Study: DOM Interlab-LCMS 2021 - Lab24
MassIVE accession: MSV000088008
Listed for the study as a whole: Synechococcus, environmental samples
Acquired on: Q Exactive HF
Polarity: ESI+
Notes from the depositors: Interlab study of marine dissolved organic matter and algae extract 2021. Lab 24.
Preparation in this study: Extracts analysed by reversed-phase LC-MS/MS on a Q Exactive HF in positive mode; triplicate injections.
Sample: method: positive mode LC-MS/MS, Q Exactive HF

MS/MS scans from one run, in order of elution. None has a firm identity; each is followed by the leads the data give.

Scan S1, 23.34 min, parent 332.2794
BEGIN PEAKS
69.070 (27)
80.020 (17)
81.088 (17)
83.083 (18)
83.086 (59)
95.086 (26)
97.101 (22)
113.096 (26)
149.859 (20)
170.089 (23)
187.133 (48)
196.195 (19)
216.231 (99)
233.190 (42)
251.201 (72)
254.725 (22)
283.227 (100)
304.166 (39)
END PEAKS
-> Ion C18H38NO4+, likely [M+NH4]+ of C18H34O4; structure open. Likely class: Fatty Acyls.
Annotated peaks: 69.070 = C5H9+; 83.086 = C6H11+; 95.086 = C7H11+; 97.101 = C7H13+; 113.096 = C7H13O+; 187.133 = C10H19O3+; 233.190 = C16H25O+; 251.201 = C16H27O2+; 283.227 = C17H31O3+

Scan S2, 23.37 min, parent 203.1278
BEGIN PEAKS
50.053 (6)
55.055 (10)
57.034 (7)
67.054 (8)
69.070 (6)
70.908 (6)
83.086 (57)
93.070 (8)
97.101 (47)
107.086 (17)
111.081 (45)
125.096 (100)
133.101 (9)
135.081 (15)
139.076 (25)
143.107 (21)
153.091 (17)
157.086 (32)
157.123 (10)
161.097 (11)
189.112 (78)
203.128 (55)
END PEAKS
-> Tentatively Sebacic acid, O=C(O)CCCCCCCCC(=O)O or a related isomer (C10H18O4, [M+H]+).
Candidates for C10H18O4 [M+H]+, with the chance of each: Sebacic acid, O=C(O)CCCCCCCCC(=O)O, p=18%; COC(=O)CCCCCCCC(=O)O, p=5%; other, p=77%
Annotated peaks: 55.055 = C4H7+; 57.034 = C3H5O+; 67.054 = C5H7+; 69.070 = C5H9+; 83.086 = C6H11+; 93.070 = C7H9+; 97.101 = C7H13+; 107.086 = C8H11+; 111.081 = C7H11O+; 125.096 = C8H13O+; 135.081 = C9H11O+; 139.076 = C8H11O2+; 143.107 = C8H15O2+; 153.091 = C9H13O2+; 157.086 = C8H13O3+; 157.123 = C9H17O2+; 189.112 = C9H17O4+; 203.128 = C10H19O4+ (precursor)

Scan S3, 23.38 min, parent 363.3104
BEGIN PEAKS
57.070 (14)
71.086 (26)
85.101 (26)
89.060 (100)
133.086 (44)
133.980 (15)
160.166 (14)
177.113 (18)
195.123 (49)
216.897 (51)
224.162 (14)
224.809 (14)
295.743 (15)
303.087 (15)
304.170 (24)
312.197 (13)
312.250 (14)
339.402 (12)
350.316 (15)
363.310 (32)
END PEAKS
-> [M+H]+ of C20H42O5; probably 3,6,9,12-Tetraoxatetracosan-1-ol, CCCCCCCCCCCCOCCOCCOCCOCCO or a near isomer. Likely class: Organooxygen compounds.
Candidates for C20H42O5 [M+H]+, with the chance of each: 3,6,9,12-Tetraoxatetracosan-1-ol, CCCCCCCCCCCCOCCOCCOCCOCCO, p=42%; 2-[2-[2-[2-(3-methylundecoxy)ethoxy]ethoxy]ethoxy]ethanol, CCCCCCCCC(C)CCOCCOCCOCCOCCO, p=4%; other, p=54%
Annotated peaks: 57.070 = C4H9+; 71.086 = C5H11+; 85.101 = C6H13+; 195.123 = C8H19O5+; 363.310 = C20H43O5+ (precursor)

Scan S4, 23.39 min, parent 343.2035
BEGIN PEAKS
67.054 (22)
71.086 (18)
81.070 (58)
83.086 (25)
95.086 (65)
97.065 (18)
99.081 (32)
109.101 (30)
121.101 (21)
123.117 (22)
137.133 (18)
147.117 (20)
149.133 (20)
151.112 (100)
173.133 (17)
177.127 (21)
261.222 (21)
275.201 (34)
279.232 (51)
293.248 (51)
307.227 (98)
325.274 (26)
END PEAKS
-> Mass differences fit HCl to 307.227. Low-mass fragments fit 173.133 C13H17+, 151.112 C10H15O+, 149.133 C11H17+, 147.117 C11H15+, 137.133 C10H17+, 123.117 C9H15+, 121.101 C9H13+, 109.101 C8H13+, 99.081 C6H11O+, 97.065 C6H9O+, 95.086 C7H11+, 83.086 C6H11+, 81.070 C6H9+, 71.086 C5H11+, 67.054 C5H7+. Formula: undetermined. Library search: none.

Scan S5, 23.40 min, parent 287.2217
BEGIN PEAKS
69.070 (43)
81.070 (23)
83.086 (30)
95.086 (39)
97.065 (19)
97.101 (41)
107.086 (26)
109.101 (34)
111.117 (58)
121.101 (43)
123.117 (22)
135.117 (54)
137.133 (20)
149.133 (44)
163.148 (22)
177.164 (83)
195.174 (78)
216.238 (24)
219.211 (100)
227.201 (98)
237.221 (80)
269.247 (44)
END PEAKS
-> Ion C16H31O4+, likely [M+H]+ of C16H30O4; structure open. Likely class: Fatty Acyls.
Annotated peaks: 69.070 = C5H9+; 81.070 = C6H9+; 83.086 = C6H11+; 95.086 = C7H11+; 97.065 = C6H9O+; 97.101 = C7H13+; 107.086 = C8H11+; 109.101 = C8H13+; 111.117 = C8H15+; 121.101 = C9H13+; 123.117 = C9H15+; 135.117 = C10H15+; 137.133 = C10H17+; 149.133 = C11H17+; 177.164 = C13H21+; 195.174 = C13H23O+; 227.201 = C14H27O2+

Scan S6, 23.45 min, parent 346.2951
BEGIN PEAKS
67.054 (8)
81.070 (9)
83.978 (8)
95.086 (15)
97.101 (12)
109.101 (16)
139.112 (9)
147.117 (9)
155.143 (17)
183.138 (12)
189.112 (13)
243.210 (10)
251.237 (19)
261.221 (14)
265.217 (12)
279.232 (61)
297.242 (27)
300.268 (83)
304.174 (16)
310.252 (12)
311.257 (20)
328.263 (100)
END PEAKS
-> Ion C19H40NO4+, likely [M+NH4]+ of C19H36O4; structure open.
Annotated peaks: 67.054 = C5H7+; 81.070 = C6H9+; 95.086 = C7H11+; 97.101 = C7H13+; 109.101 = C8H13+; 139.112 = C9H15O+; 147.117 = C11H15+; 155.143 = C10H19O+; 183.138 = C11H19O2+; 189.112 = C9H17O4+; 243.210 = C18H27+; 251.237 = C17H31O+; 261.221 = C18H29O+; 265.217 = C17H29O2+; 279.232 = C18H31O2+; 297.242 = C18H33O3+; 311.257 = C19H35O3+

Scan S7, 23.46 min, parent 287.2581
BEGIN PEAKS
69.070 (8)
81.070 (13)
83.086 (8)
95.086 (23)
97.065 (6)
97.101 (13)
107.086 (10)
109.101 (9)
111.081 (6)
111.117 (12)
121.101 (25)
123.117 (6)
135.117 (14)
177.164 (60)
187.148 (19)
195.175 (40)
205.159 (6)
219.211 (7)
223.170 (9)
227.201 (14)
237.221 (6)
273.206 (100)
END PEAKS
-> Ion C17H35O3+, likely [M+H]+ of C17H34O3; structure open. Some main peaks are unassigned, so the spectrum may be mixed.

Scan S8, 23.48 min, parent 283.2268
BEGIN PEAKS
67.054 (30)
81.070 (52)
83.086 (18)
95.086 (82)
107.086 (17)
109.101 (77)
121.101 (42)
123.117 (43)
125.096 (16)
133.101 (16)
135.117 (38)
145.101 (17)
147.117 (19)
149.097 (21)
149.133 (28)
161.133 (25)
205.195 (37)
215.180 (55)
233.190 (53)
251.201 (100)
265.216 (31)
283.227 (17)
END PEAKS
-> A weak lead: FA 16:2;O methyl ester, C17H30O3, [M+H]+.
Annotated peaks: 67.054 = C5H7+; 81.070 = C6H9+; 83.086 = C6H11+; 95.086 = C7H11+; 107.086 = C8H11+; 109.101 = C8H13+; 121.101 = C9H13+; 123.117 = C9H15+; 125.096 = C8H13O+; 133.101 = C10H13+; 135.117 = C10H15+; 145.101 = C11H13+; 147.117 = C11H15+; 149.097 = C10H13O+; 149.133 = C11H17+; 205.195 = C15H25+; 215.180 = C16H23+; 233.190 = C16H25O+; 251.201 = C16H27O2+; 265.216 = C17H29O2+; 283.227 = C17H31O3+ (precursor)

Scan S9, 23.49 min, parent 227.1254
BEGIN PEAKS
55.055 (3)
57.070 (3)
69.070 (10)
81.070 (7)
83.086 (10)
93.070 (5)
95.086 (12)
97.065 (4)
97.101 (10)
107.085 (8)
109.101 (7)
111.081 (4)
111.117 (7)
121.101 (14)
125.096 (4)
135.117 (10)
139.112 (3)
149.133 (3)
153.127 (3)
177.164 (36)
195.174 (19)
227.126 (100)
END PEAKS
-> Ion C10H20NaO4+, likely [M+Na]+ of C10H20O4; structure open.
Annotated peaks: 55.055 = C4H7+; 57.070 = C4H9+; 69.070 = C5H9+; 81.070 = C6H9+; 83.086 = C6H11+; 93.070 = C7H9+; 95.086 = C7H11+; 97.065 = C6H9O+; 97.101 = C7H13+; 107.085 = C8H11+; 109.101 = C8H13+; 111.081 = C7H11O+; 111.117 = C8H15+; 121.101 = C9H13+; 125.096 = C8H13O+; 135.117 = C10H15+; 139.112 = C9H15O+; 153.127 = C10H17O+; 227.126 = C10H20NaO4+ (precursor)

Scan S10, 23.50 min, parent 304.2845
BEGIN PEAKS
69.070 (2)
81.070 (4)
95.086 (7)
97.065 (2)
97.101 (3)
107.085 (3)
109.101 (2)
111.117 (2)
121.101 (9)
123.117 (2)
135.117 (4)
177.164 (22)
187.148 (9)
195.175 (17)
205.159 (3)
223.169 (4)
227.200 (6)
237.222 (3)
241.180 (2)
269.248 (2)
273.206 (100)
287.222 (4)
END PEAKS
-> Ion formula C17H38NO3+; adduct and structure open. This scan alone may not settle the call. Some main peaks are unassigned, so the spectrum may be mixed.

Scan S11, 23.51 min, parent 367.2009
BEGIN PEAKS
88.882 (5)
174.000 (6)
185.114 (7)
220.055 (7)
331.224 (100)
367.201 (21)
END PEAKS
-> Mass differences fit HCl to 331.224. Formula: undetermined. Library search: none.

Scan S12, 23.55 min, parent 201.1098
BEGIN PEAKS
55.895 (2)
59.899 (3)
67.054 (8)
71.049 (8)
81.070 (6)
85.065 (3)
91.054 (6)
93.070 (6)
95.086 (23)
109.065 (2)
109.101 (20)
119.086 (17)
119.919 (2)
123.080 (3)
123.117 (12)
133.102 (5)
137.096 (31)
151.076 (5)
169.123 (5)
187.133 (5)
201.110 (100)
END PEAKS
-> Best ion formula, uncertain: C8H18NaO4+. This spectrum alone may not be enough to confirm it.
Candidates for C8H18O4 [M+Na]+, with the chance of each: 2-(2-(2-ethoxyethoxy)ethoxy)ethanol, COCCOCCOCCOC, p=13%; other, p=87%
Annotated peaks: 67.054 = C5H7+; 71.049 = C4H7O+; 81.070 = C6H9+; 85.065 = C5H9O+; 91.054 = C7H7+; 93.070 = C7H9+; 95.086 = C7H11+; 109.065 = C7H9O+; 109.101 = C8H13+; 123.080 = C8H11O+; 201.110 = C8H18NaO4+ (precursor)

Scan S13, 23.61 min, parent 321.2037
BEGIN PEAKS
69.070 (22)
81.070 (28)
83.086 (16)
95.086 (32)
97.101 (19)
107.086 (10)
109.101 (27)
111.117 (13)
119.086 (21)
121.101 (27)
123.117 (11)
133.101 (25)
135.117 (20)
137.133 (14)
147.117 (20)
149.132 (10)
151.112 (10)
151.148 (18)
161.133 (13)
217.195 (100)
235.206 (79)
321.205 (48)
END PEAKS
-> Low-mass fragments fit 151.148 C11H19+, 151.112 C10H15O+, 149.132 C11H17+, 137.133 C10H17+, 135.117 C10H15+, 123.117 C9H15+, 121.101 C9H13+, 119.086 C9H11+, 111.117 C8H15+, 109.101 C8H13+, 107.086 C8H11+, 97.101 C7H13+, 95.086 C7H11+, 83.086 C6H11+, 81.070 C6H9+, 69.070 C5H9+. Candidate ion formulas, none certain: C17H30NaO4+ (score 0.29, explains 100%). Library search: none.

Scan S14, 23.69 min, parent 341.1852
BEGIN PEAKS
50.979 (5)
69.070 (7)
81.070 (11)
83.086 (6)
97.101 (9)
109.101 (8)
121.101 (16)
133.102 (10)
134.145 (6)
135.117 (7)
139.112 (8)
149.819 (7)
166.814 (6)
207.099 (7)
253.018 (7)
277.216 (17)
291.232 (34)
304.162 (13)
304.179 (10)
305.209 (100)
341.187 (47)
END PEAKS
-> Mass differences fit HCl to 305.209. Low-mass fragments fit 139.112 C9H15O+, 135.117 C10H15+, 133.102 C10H13+, 121.101 C9H13+, 109.101 C8H13+, 97.101 C7H13+, 83.086 C6H11+, 81.070 C6H9+, 69.070 C5H9+. Formula: undetermined. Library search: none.

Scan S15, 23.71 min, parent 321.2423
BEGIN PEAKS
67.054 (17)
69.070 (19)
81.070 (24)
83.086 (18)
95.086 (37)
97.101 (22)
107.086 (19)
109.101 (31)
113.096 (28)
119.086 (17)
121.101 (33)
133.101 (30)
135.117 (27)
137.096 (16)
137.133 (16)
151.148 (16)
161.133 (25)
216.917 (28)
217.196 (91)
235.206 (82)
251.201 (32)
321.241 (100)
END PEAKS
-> Candidate ion formulas, none certain: C20H33O3+ (score 0.88, explains 95%). If C20H33O3+: peaks explained: 251.201 C16H27O2+, 235.206 C16H27O+, 217.196 C16H25+, 161.133 C12H17+, 151.148 C11H19+, 137.133 C10H17+, 137.096 C9H13O+, 135.117 C10H15+, 133.101 C10H13+, 121.101 C9H13+, 119.086 C9H11+, 113.096 C7H13O+, 109.101 C8H13+, 107.086 C8H11+, 97.101 C7H13+, 95.086 C7H11+, 83.086 C6H11+, 81.070 C6H9+, 69.070 C5H9+, 67.054 C5H7+. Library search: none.

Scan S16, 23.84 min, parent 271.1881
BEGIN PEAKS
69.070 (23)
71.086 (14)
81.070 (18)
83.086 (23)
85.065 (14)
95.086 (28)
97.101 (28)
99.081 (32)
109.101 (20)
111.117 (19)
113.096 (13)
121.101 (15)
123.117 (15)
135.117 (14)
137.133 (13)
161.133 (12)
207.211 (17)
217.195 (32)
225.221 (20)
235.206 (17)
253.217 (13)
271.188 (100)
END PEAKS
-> Low-mass fragments fit 71.086 C5H11+, 69.070 C5H9+. Formula: undetermined. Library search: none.

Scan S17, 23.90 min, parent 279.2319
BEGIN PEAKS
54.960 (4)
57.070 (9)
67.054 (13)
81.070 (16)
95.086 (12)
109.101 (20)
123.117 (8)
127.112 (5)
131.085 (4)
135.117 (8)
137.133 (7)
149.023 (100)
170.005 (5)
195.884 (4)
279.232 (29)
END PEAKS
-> Ion formula C18H31O2+; adduct and structure open.

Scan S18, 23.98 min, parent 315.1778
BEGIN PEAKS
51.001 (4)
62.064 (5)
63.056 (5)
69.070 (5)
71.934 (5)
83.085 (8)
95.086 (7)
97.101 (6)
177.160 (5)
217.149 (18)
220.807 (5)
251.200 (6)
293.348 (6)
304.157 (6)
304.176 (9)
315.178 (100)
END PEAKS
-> Low-mass fragments fit 97.101 C7H13+, 95.086 C7H11+, 83.085 C6H11+, 69.070 C5H9+. Formula: undetermined. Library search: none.

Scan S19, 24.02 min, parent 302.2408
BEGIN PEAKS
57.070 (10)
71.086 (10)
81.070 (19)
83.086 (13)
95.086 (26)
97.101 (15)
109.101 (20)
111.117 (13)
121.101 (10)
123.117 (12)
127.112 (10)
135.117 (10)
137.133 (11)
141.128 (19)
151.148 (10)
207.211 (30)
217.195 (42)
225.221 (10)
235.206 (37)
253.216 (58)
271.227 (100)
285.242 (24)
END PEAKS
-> Low-mass fragments fit 97.101 C7H13+, 95.086 C7H11+, 83.086 C6H11+, 81.070 C6H9+, 71.086 C5H11+, 57.070 C4H9+. Formula: undetermined. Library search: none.

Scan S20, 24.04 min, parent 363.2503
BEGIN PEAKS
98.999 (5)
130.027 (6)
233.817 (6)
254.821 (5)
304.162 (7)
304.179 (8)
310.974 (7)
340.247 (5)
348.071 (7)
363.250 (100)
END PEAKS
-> Best ion formula, uncertain: C20H36NaO4+. This scan alone may not settle the call.

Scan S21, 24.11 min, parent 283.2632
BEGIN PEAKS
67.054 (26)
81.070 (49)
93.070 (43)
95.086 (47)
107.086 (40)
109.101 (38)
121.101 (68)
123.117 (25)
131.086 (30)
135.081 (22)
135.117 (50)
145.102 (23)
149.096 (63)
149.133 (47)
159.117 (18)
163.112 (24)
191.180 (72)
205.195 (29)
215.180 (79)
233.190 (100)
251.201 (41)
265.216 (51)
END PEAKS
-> Ion C18H35O2+, likely [M+H]+ of C18H34O2; structure open.
Annotated peaks: 67.054 = C5H7+; 81.070 = C6H9+; 93.070 = C7H9+; 95.086 = C7H11+; 107.086 = C8H11+; 109.101 = C8H13+; 121.101 = C9H13+; 123.117 = C9H15+; 135.117 = C10H15+; 149.133 = C11H17+; 205.195 = C15H25+

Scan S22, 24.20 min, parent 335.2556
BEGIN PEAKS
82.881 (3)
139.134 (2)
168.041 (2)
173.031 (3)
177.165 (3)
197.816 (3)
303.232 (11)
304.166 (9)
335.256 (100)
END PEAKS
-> Ion formula C19H36NaO3+; adduct and structure open. Another ion of the same compound would help confirm this.
